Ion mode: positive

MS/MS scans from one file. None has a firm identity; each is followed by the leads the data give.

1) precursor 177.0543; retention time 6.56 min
177.054 50 C10H9O3+ (precursor)
159.117 9
135.117 8
131.085 6
121.065 10 C8H9O+ loss of C2O2
117.033 100 C8H5O+ loss of C2H4O2
105.070 7 C8H9+ loss of C2O3
Annotation: Ion formula probably C10H9O3+. (p = 0.65)

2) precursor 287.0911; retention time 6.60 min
269.081 12 C16H13O4+ loss of H2O
165.055 21 C9H9O3+ loss of C7H6O2
135.044 33 C8H7O2+ loss of C8H8O3
111.044 64 C6H7O2+ loss of C10H8O3
107.050 45 C7H7O+ loss of C9H8O4
99.044 9 C5H7O2+ loss of C11H8O3
81.070 10 C6H9+
67.018 100 C4H3O+
Annotation: Ion formula probably C16H15O5+. (p = 0.65).
Possible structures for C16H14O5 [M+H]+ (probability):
5-(1,3-benzodioxol-5-ylmethyl)-6-methoxy-1,3-benzodioxole, COc1cc2c(cc1Cc1ccc3c(c1)OCO3)OCO2 (10%)
not listed (90%)

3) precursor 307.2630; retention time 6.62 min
177.054 100
149.132 83 C11H17+ loss of C9H18O2
145.028 74
135.117 60 C10H15+ loss of C10H20O2
107.086 92 C8H11+
93.070 86 C7H9+
69.071 87 C5H9+
67.055 98 C5H7+
Annotation: Ion formula probably C20H35O2+. (p = 0.67)

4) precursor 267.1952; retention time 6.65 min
189.163 61 C14H21+ loss of C2H6O3
149.132 58 C11H17+ loss of C5H10O3
145.101 6 C11H13+ loss of C5H14O3
131.085 9 C10H11+ loss of C6H16O3
119.086 25 C9H11+ loss of C7H16O3
105.070 51 C8H9+ loss of C8H18O3
93.070 100 C7H9+ loss of C9H18O3
91.039 14 C3H7O3+ loss of C13H20
83.050 35 C5H7O+ loss of C11H20O2
73.065 35 C4H9O+ loss of C12H18O2
61.029 15 C2H5O2+
55.055 21 C4H7+
Annotation: Ion formula probably C16H27O3+. (p = 0.75).
Possible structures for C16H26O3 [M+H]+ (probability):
CCC1OCC2(COC(C)=O)C(C)C=C(C)C1C2C (38%)
COC1(C)C=CC(C(C)CC(=O)C=C(C)C)CC1O (4%)
not listed (58%)

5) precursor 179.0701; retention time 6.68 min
179.070 100 C10H11O3+ (precursor)
161.133 8
79.055 7 C6H7+ loss of C4H4O3
67.055 15 C5H7+ loss of C5H4O3
Annotation: Ion formula probably C10H11O3+. (p = 0.68).
Possible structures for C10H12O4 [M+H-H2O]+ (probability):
Methyl beta-orcinolcarboxylate, COC(=O)c1c(C)cc(O)c(C)c1O (26%)
not listed (74%)

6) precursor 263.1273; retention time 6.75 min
263.128 100 C15H19O4+ (precursor)
231.102 66 C14H15O3+ loss of CH4O
221.080 18 C12H13O4+ loss of C3H6
205.087 32 C12H13O3+ loss of C3H6O
177.055 17 C10H9O3+ loss of C5H10O
157.101 12 C12H13+ loss of C3H6O4
147.044 14 C9H7O2+ loss of C6H12O2
142.078 9 C11H10+•
121.101 12 C9H13+ loss of C6H6O4
105.071 23 C8H9+ loss of C7H10O4
81.071 13 C6H9+ loss of C9H10O4
Annotation: Ion formula probably C15H19O4+. (p = 0.78)

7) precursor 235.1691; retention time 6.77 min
217.159 90 C15H21O+ loss of H2O
199.148 33 C15H19+ loss of 2 H2O
175.112 33 C12H15O+ loss of C3H8O
171.117 6 C13H15+ loss of C2H8O2
159.117 34 C12H15+ loss of C3H8O2
147.117 43 C11H15+ loss of C4H8O2
143.085 13
133.101 100 C10H13+ loss of C5H10O2
119.086 58 C9H11+ loss of C6H12O2
117.070 7 C9H9+ loss of C6H14O2
105.070 67 C8H9+ loss of C7H14O2
99.081 5 C6H11O+ loss of C9H12O
93.070 60 C7H9+ loss of C8H14O2
85.065 8 C5H9O+ loss of C10H14O
71.050 11 C4H7O+ loss of C11H16O
57.071 11 C4H9+ loss of C11H14O2
55.055 14 C4H7+ loss of C11H16O2
Annotation: C15H23O2+; most likely C15H22O2 as [M+H]+. No structure assigned. (p = 0.77).
Possible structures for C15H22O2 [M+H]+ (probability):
CC(C=O)=CC(O)CC1(C)C2CC3C(C2)C31C (6%)
Artemisinic acid, C=C(C(=O)O)C1CCC(C)C2CCC(C)=CC12 (4%)
CC(=CCCC1(C)C2CC3C(C2)C31C)C(=O)O (4%)
not listed (86%)

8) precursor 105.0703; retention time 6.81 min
79.055 100 C6H7+ loss of C2H2
62.044 24
Annotation: Ion formula C8H9+; adduct and structure open. May be an in-source fragment. (p = 0.92)
